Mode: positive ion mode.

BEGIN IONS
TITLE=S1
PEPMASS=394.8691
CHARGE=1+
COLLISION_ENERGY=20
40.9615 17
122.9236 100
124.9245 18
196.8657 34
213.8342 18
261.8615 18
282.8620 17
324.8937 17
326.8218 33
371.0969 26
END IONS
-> Reads as inorganic or metal-containing ion. tR 0.9 min.

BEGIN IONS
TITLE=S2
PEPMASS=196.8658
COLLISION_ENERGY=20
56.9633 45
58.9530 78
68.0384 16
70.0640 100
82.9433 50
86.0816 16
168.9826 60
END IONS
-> Reads as inorganic or metal-containing ion. tR 0.9 min.

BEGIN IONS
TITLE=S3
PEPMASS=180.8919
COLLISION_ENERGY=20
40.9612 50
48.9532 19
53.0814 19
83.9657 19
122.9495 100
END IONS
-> Reads as inorganic or metal-containing ion. tR 0.9 min.

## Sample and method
Organism or sample type: Homo sapiens
MS platform: Bruker TIMS tof MS
This injection: material: urine; extract: FASP filtrate; chromatography: Reversed phase; Bruker Intensity Solo 1.8 C18-2 (2.1 × 100 mm 1.8 μm 90 Å); factor: Metabolite peak Area
Data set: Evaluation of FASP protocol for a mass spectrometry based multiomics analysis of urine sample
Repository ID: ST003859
